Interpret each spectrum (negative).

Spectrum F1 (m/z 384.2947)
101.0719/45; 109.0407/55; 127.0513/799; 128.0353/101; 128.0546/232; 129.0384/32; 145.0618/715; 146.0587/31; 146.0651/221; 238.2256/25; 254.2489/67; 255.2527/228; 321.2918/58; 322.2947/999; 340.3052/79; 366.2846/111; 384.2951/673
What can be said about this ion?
Ion formula C21H39N2O4-; adduct and structure open. The selected precursor is its M+1 isotope peak. RT = 3.2 min Collision energy 30.

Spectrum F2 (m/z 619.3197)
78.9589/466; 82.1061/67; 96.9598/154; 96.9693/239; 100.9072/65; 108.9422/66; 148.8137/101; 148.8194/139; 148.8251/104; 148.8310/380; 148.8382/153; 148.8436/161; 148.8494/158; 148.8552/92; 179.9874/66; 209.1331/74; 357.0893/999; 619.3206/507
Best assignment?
[M-H]- of C29H53N2O8PS; probably CCCCCC=CCC=CCCCCCCCC(=O)SCCNC(=O)CCNC(=O)C(O)C(C)(C)COP(=O)(O)O or a near isomer. A better scan would help confirm this. RT = 3.3 min Collision energy 30.
Structure candidates for C29H53N2O8PS [M-H]-, most likely first: CCCCCC=CCC=CCCCCCCCC(=O)SCCNC(=O)CCNC(=O)C(O)C(C)(C)COP(=O)(O)O (0.70); other (0.30)

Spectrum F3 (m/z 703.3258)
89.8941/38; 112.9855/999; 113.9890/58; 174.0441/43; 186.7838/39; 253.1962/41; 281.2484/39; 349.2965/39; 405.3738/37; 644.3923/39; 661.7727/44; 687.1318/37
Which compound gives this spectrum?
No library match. Ranked ion formulas (unconfirmed): C40H51N2O5S2-, score 0.44. RT = 3.3 min Collision energy 30.

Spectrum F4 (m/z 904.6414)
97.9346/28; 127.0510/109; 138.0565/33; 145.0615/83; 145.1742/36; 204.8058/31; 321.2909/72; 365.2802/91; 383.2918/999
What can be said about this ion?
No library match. No formula scored well. RT = 3.3 min Collision energy 30.

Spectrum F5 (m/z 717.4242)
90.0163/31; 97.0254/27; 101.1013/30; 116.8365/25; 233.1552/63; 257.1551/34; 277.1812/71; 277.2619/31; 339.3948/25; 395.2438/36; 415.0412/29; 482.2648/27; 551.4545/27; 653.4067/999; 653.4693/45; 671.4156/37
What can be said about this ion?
Tentative composition C40H61O11-. RT = 3.3 min Collision energy 30.

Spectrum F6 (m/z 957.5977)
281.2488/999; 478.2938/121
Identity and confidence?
A weak lead: LPE 18:1, C23H46NO7P, [2M-H]-. This ion alone may not settle the call. RT = 3.3 min Collision energy 30.

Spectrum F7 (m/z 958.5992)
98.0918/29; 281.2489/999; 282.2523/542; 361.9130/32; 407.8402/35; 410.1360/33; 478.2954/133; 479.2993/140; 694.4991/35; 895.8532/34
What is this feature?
Tentative composition C46H91N2O14P2-. The selected precursor is its M+1 isotope peak. RT = 3.3 min Collision energy 30.

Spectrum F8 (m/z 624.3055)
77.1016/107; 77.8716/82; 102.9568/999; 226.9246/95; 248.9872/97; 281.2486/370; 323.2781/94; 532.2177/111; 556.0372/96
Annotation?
Tentative composition C27H53ClNNaO9P-. This ion alone may not settle the call. RT = 3.3 min Collision energy 30.

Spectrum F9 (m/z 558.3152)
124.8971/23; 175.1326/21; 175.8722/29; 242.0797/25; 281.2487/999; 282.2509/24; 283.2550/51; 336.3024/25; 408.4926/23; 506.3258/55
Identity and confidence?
Likely the lipid LPC 18:1 (C26H52NO7P, [M+Cl]-). The selected precursor is its M+2 isotope peak. RT = 3.3 min Collision energy 30.

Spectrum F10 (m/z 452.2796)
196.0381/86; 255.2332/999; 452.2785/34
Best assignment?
Likely the lipid LPE 16:0 (C21H44NO7P, [M-H]-). RT = 3.4 min Collision energy 30.

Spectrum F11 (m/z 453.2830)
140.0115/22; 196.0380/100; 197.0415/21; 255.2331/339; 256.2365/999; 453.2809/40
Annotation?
Ion formula C21H43NO7P-; adduct and structure open. The selected precursor is its M+1 isotope peak. RT = 3.4 min Collision energy 30.

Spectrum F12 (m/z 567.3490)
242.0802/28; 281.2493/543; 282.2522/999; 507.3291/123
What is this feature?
Ion formula C27H53NO9P-; adduct and structure open. The selected precursor is its M+1 isotope peak. RT = 3.4 min Collision energy 30.

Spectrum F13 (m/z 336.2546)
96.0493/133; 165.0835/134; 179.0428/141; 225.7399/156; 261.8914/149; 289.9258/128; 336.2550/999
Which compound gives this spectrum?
Tentative composition C20H34NO3-. A better scan would help confirm this. RT = 3.4 min Collision energy 30.

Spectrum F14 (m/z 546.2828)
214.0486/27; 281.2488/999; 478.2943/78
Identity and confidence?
A weak lead: LPE 18:1, C23H46NO7P, [M-H+HCOONa]-. This ion alone may not settle the call. RT = 3.4 min Collision energy 30.

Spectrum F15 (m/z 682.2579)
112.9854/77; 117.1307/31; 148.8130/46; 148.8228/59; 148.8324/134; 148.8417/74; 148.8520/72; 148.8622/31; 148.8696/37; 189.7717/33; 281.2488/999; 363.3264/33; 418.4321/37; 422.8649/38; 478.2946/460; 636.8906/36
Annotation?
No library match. Ranked ion formulas (unconfirmed): C28H44NO18-, score 0.49. RT = 3.4 min Collision energy 30.

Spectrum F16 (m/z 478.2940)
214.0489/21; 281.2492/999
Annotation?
A weak lead: LPE 18:1, C23H46NO7P, [M-H]-. RT = 3.4 min Collision energy 30.

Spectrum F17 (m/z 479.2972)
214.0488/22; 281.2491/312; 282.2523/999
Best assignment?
Ion formula C23H45NO7P-; adduct and structure open. The selected precursor is its M+1 isotope peak. RT = 3.5 min Collision energy 30.

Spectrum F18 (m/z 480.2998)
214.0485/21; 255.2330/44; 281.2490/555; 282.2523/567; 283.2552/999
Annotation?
Likely the lipid LPE 18:1 (C23H46NO7P, [M-H]-). The selected precursor is its M+2 isotope peak. RT = 3.5 min Collision energy 30.

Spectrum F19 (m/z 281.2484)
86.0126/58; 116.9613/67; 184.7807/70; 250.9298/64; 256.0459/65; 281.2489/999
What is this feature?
Tentative composition C18H33O2-. Possibly formed in the source. RT = 3.5 min Collision energy 30.

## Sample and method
Species: Helicoverpa armigera
Instrument: Thermo Fusion Tribrid Orbitrap
Treatment: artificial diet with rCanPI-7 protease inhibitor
Time: mid response (12-24 h)
Method: negative mode
Material: whole larvae
Medium: artificial diet
This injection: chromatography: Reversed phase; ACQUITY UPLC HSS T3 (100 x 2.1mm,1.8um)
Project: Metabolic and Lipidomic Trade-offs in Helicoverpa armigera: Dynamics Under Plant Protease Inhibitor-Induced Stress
